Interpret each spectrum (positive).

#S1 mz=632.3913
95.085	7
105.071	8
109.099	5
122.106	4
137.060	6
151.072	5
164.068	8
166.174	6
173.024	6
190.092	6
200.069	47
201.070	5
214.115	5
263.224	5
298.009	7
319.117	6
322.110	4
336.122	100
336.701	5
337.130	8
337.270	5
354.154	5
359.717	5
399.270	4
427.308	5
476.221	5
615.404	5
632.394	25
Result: Low-mass fragments fit 105.071 C8H9+, 95.085 C7H11+. RT = 26.1 min

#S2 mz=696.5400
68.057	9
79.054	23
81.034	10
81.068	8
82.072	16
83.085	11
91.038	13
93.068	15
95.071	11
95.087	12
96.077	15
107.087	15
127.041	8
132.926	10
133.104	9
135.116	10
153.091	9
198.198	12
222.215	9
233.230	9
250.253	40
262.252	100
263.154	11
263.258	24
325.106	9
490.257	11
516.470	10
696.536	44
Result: Likely formula C40H73NO8 ([M+H]+, ion C40H74NO8+). Likely class: Sphingolipids. RT = 26.1 min.
Fragment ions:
m/z 696.536 C40H74NO8+ (precursor)
m/z 516.470 C38H60+•
m/z 262.252 C18H32N+
m/z 250.253 C17H32N+
m/z 153.091 C9H13O2+
m/z 135.116 C10H15+
m/z 91.038 C3H7O3+
m/z 83.085 C6H11+
m/z 81.034 C5H5O+
m/z 79.054 C6H7+

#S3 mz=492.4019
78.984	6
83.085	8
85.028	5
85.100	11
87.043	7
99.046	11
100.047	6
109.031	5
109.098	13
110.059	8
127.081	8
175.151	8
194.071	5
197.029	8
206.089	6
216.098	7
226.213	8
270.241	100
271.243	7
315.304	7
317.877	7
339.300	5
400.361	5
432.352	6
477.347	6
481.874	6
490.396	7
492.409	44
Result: Likely formula C28H55NO4 ([M+Na]+, ion C28H55NNaO4+). Likely class: Fatty Acyls. Another ion of the same compound would help confirm this. RT = 26.1 min.
Fragment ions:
m/z 270.241 C16H32NO2+
m/z 110.059 C6H8NO+
m/z 87.043 C4H7O2+
m/z 85.028 C4H5O2+
m/z 83.085 C6H11+

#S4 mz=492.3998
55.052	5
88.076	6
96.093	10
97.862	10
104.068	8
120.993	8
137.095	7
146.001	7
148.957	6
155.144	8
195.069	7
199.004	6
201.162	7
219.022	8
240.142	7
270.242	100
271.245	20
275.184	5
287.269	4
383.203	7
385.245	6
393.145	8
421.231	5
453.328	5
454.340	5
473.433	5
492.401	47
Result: [M+Na]+ of C28H55NO4; a weak lead is 2-[dodecanoyl(2-hydroxyethyl)amino]ethyl dodecanoate, CCCCCCCCCCCC(=O)OCCN(CCO)C(=O)CCCCCCCCCCC or something close to it. Likely class: Fatty Acyls. Another ion of the same compound would help confirm this. RT = 26.1 min.
Fragment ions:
m/z 492.401 C28H55NNaO4+ (precursor)
m/z 270.242 C16H32NO2+
m/z 155.144 C10H19O+
m/z 137.095 C9H13O+
m/z 88.076 C4H10NO+

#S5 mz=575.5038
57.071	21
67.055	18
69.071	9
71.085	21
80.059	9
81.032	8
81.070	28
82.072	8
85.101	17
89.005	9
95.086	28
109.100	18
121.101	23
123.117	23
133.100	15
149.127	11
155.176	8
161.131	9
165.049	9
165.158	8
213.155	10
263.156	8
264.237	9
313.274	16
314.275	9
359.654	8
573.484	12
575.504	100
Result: Ion formula probably C37H67O4+. This scan alone may not settle the call. RT = 26.1 min.
Fragment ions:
m/z 575.504 C37H67O4+ (precursor)
m/z 313.274 C19H37O3+
m/z 133.100 C10H13+
m/z 123.117 C9H15+
m/z 121.101 C9H13+
m/z 109.100 C8H13+
m/z 95.086 C7H11+
m/z 85.101 C6H13+
m/z 81.070 C6H9+
m/z 71.085 C5H11+
m/z 67.055 C5H7+
m/z 57.071 C4H9+

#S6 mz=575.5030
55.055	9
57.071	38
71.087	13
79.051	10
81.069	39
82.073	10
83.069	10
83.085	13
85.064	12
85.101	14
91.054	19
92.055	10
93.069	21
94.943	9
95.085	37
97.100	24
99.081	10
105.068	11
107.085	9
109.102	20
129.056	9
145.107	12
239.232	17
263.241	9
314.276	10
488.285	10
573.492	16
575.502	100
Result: Composition C37H67O4+; not identified further. This scan alone may not settle the call. RT = 26.1 min

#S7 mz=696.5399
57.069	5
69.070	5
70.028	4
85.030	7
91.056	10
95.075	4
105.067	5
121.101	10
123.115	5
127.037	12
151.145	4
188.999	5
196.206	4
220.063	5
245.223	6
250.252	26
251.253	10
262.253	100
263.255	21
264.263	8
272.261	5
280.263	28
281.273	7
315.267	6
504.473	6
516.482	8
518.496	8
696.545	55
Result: Likely formula C40H73NO8 ([M+H]+, ion C40H74NO8+). Likely class: Sphingolipids. RT = 26.1 min.
Fragment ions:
m/z 696.545 C40H74NO8+ (precursor)
m/z 518.496 C34H64NO2+ (loss of C6H10O6)
m/z 504.473 C33H62NO2+ (loss of C7H12O6)
m/z 315.267 C22H35O+
m/z 280.263 C18H34NO+
m/z 262.253 C18H32N+
m/z 250.252 C17H32N+
m/z 196.206 C13H26N+
m/z 121.101 C9H13+
m/z 70.028 C3H4NO+
m/z 69.070 C5H9+

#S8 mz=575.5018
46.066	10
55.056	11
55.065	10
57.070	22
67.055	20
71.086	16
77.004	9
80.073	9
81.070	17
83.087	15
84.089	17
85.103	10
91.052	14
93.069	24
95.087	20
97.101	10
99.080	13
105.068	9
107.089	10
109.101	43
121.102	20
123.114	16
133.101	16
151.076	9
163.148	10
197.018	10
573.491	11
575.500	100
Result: Ion formula probably C37H67O4+. RT = 26.1 min

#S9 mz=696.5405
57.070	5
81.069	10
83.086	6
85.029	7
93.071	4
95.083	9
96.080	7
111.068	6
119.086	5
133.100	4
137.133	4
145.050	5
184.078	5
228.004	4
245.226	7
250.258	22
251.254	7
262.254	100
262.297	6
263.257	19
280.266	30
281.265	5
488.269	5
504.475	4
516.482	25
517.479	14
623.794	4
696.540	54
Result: Likely formula C40H73NO8 ([M+H]+, ion C40H74NO8+). Likely class: Sphingolipids. This scan alone may not settle the call. RT = 26.1 min.
Fragment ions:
m/z 696.540 C40H74NO8+ (precursor)
m/z 504.475 C33H62NO2+ (loss of C7H12O6)
m/z 262.254 C18H32N+
m/z 245.226 C18H29+
m/z 145.050 C6H9O4+
m/z 119.086 C9H11+
m/z 96.080 C6H10N+
m/z 85.029 C4H5O2+
m/z 83.086 C6H11+
m/z 81.069 C6H9+
m/z 57.070 C4H9+

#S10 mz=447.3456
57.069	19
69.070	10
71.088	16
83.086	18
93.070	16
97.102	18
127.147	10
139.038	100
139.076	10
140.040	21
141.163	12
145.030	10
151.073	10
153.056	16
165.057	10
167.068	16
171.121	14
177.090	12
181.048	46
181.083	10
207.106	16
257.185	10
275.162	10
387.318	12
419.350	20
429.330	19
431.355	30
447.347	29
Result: Ion formula probably C28H47O4+. RT = 26.2 min

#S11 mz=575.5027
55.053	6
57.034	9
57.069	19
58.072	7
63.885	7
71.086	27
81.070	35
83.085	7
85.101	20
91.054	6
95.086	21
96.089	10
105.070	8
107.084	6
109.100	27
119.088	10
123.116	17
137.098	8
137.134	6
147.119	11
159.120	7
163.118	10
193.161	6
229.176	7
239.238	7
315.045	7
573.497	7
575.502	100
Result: Ion formula probably C37H67O4+. RT = 26.2 min

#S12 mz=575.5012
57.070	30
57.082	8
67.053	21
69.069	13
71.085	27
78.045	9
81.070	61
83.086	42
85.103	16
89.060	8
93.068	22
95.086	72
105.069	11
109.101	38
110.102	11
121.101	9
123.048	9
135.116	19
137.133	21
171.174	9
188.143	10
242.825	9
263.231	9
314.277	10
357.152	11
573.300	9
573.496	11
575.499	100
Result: Composition C37H67O4+; not identified further. This scan alone may not settle the call. RT = 26.2 min.
Fragment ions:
m/z 171.174 C11H23O+
m/z 137.133 C10H17+
m/z 135.116 C10H15+
m/z 121.101 C9H13+
m/z 109.101 C8H13+
m/z 105.069 C8H9+
m/z 95.086 C7H11+
m/z 83.086 C6H11+
m/z 81.070 C6H9+
m/z 71.085 C5H11+
m/z 69.069 C5H9+
m/z 67.053 C5H7+
m/z 57.070 C4H9+

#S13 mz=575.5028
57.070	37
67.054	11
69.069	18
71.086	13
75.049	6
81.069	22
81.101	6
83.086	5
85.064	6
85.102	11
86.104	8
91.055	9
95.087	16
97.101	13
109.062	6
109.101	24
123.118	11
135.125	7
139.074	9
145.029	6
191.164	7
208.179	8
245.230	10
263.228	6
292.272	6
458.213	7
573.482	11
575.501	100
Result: Composition C37H67O4+; not identified further. This scan alone may not settle the call. RT = 26.2 min.
Fragment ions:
m/z 575.501 C37H67O4+ (precursor)
m/z 191.164 C10H23O3+
m/z 145.029 C9H5O2+
m/z 123.118 C9H15+
m/z 109.101 C8H13+
m/z 97.101 C7H13+
m/z 91.055 C7H7+
m/z 85.102 C6H13+
m/z 85.064 C5H9O+
m/z 83.086 C6H11+
m/z 81.069 C6H9+
m/z 71.086 C5H11+
m/z 69.069 C5H9+
m/z 67.054 C5H7+
m/z 57.070 C4H9+

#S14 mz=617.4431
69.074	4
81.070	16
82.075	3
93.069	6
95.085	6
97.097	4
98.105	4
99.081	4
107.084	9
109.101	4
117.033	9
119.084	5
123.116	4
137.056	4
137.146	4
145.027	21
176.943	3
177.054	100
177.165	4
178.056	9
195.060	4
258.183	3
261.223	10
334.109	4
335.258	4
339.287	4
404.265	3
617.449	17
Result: Low-mass fragments fit 95.085 C7H11+, 93.069 C7H9+, 81.070 C6H9+. RT = 26.2 min

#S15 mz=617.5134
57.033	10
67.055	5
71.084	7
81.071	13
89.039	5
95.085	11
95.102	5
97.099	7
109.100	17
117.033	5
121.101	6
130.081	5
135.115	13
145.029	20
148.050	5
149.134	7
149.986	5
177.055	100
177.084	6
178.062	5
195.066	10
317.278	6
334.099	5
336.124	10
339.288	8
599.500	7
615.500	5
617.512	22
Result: Ion formula probably C39H69O5+. RT = 26.2 min.
Fragment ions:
m/z 617.512 C39H69O5+ (precursor)
m/z 599.500 C39H67O4+ (loss of H2O)
m/z 339.288 C21H39O3+
m/z 177.055 C10H9O3+
m/z 145.029 C9H5O2+
m/z 121.101 C9H13+
m/z 117.033 C8H5O+
m/z 109.100 C8H13+
m/z 95.085 C7H11+
m/z 89.039 C7H5+
m/z 67.055 C5H7+
m/z 57.033 C3H5O+

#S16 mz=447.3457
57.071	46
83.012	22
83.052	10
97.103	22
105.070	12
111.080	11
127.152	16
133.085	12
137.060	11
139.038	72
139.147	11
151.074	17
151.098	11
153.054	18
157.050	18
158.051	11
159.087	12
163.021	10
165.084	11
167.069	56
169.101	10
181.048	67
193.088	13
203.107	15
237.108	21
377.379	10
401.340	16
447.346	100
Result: Composition C28H47O4+; not identified further. This scan alone may not settle the call. RT = 26.2 min

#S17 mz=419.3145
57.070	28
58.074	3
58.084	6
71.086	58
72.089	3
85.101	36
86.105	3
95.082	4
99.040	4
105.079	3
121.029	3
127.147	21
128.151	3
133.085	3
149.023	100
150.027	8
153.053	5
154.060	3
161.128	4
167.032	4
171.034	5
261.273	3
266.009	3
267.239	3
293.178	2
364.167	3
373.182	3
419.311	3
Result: Candidate ion formulas, none certain: C26H43O4+ (score 0.72, explains 53%). Under C26H43O4+: fragments: 149.023 C8H5O3+, 127.147 C9H19+, 85.101 C6H13+, 71.086 C5H11+, 57.070 C4H9+. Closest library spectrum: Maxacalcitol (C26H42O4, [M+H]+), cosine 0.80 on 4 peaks; too weak to name it. RT = 26.2 min

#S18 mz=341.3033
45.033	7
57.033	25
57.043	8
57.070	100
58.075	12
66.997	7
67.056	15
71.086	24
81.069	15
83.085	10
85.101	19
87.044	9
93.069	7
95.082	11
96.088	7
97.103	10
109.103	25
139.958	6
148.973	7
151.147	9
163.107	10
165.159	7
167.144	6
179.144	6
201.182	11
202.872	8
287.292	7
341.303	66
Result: Likely the lipid MG 18:0 (C21H42O4, [M+H-H2O]+). RT = 26.2 min.
Fragment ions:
m/z 341.303 C21H41O3+ (precursor)
m/z 287.292 C18H39O2+ (loss of C3H2O)
m/z 179.144 C12H19O+ (loss of C9H22O2)
m/z 151.147 C11H19+ (loss of C10H22O3)
m/z 93.069 C7H9+
m/z 87.044 C4H7O2+
m/z 85.101 C6H13+
m/z 83.085 C6H11+
m/z 81.069 C6H9+
m/z 71.086 C5H11+
m/z 57.070 C4H9+
m/z 57.033 C3H5O+
m/z 45.033 C2H5O+

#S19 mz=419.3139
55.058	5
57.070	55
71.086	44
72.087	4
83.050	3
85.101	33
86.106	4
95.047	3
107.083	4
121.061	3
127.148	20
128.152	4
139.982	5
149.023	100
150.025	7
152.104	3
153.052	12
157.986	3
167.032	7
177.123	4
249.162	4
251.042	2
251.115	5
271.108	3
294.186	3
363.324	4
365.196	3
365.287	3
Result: Low-mass fragments fit 127.148 C9H19+, 85.101 C6H13+, 71.086 C5H11+, 57.070 C4H9+. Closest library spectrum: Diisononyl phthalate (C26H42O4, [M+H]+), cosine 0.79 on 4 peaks; too weak to name it. RT = 26.3 min

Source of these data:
Species: Nepenthes x ventrata
Instrument: Bruker Daltonics maXis series
Study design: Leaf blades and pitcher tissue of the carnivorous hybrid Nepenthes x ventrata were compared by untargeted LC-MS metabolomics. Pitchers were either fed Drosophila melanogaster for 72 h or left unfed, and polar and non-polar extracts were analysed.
Treatment: untreated (no prey)
Extract: polar (methanol buffer)
Method: concentrated injection, positive mode
Material: pitcher tissue
Time: 72 h
Dataset: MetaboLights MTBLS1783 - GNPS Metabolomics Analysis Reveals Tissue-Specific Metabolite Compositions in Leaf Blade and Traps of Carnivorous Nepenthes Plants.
Keywords: GNPS Metabolomics MetaboLights
